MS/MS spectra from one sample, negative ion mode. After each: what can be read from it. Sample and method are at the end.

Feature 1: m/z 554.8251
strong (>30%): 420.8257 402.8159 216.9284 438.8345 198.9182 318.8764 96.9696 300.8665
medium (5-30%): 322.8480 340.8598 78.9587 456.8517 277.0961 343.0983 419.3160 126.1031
Likely inorganic or metal-containing ion. Confidence 0.80.

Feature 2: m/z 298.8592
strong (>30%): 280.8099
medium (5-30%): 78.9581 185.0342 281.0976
Likely inorganic or metal-containing ion. Confidence 0.65.

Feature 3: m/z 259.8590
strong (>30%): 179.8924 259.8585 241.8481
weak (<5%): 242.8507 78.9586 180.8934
Likely inorganic or metal-containing ion. Confidence 0.80.

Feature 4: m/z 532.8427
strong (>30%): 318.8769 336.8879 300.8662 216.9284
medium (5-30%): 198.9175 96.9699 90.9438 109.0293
Likely inorganic or metal-containing ion. Confidence 0.80.

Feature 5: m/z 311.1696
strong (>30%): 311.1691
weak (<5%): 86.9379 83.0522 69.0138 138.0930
Best ion formula, uncertain: C17H27O3S-. This scan alone may not settle the call.

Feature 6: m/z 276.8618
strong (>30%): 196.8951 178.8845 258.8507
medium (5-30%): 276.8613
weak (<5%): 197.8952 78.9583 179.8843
Likely inorganic or metal-containing ion. Confidence 0.80.

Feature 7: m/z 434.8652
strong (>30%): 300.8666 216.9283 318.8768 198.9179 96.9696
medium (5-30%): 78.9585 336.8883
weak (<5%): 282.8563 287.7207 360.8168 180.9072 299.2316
Likely inorganic or metal-containing ion. Confidence 0.80.

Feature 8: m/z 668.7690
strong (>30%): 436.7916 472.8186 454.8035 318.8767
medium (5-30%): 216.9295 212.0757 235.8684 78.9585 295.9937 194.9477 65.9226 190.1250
Likely inorganic or metal-containing ion. Confidence 0.65.

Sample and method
Source: Homo sapiens
Acquired on: Thermo Q Exactive Orbitrap
Extract: butanol-methanol (1:1)
Strain: LNCaP AI
Material: LNCaP AI cells
Method: negative polarity, reversed-phase C18
Sample: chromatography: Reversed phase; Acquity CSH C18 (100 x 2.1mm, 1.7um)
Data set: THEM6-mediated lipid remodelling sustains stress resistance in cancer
